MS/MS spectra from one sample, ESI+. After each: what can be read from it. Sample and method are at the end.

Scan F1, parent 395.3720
# +++ (above 20% of base peak)
95.0865 [C7H11+]; 105.0709 [C8H9+]; 109.1023 [C8H13+]; 131.0865 [C10H11+]; 133.1024 [C10H13+]; 145.1026 [C11H13+]; 147.1184 [C11H15+]; 157.1029 [C12H13+]; 159.1185 [C12H15+]; 395.3719 [precursor]
What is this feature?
Ion formula probably C29H47+. Class: Steroids and steroid derivatives. (p = 0.88). Retention time: 9.3 min.
Possible structures (probability): Ikshusterol, CCC(CCC(C)C1CCC2C3C(O)C=C4CC(O)CCC4(C)C3CCC12C)C(C)C as [M+H-2H2O]+ 0.19; Stigmast-4-ene-3,6-diol, CCC(CCC(C)C1CCC2C3CC(O)C4=CC(O)CCC4(C)C3CCC12C)C(C)C as [M+H-2H2O]+ 0.04; CCC(CCC(C)C1CCC2C3C=CC4=CC=CCC4(C)C3CCC12C)C(C)C as [M+H]+ 0.04; other 0.73

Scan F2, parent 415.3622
# +++ (above 20% of base peak)
397.3490 [C28H45O+]; 415.3615 [precursor]
# ++ (5-20%)
81.0726; 95.0877 [C7H11+]; 97.1043; 109.1029 [C8H13+]; 111.1197; 133.1016 [C10H13+]; 379.3442; 398.3562
Which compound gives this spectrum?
Ion formula probably C28H47O2+. Class: Steroids and steroid derivatives. (p = 0.80). Retention time: 9.2 min.
Possible structures for C28H46O2 [M+H]+ (probability): CC(C)=C(C)CCC(C)C1C(O)CC2C3CC=C4CC(O)CCC4(C)C3CCC21C 0.11; CCC1(C(C)C)OC1CCC1CCC2C3CC=C4CC(O)CCC4(C)C3CCC12C 0.05; CC(C)C(C)C=CC(C)C1CCC2C3CC=C4CC(O)CCC4(CO)C3CCC12C 0.05; other 0.79

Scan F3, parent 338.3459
# +++ (above 20% of base peak)
83.0867 [C6H11+]; 97.0659 [C6H9O+]; 97.1028 [C7H13+]; 100.0770 [C5H10NO+]; 107.0869 [C8H11+]; 114.0926 [C6H12NO+]; 121.1031 [C9H13+]; 135.1181 [C10H15+]; 149.1341 [C11H17+]; 338.3464 [precursor]
Identity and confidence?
Tentatively the lipid FA 22:1 amide (C22H43NO, [M+H]+). (p = 0.51). Retention time: 9.2 min.

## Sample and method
Organism or sample type: Homo sapiens
Instrument: maXis
Study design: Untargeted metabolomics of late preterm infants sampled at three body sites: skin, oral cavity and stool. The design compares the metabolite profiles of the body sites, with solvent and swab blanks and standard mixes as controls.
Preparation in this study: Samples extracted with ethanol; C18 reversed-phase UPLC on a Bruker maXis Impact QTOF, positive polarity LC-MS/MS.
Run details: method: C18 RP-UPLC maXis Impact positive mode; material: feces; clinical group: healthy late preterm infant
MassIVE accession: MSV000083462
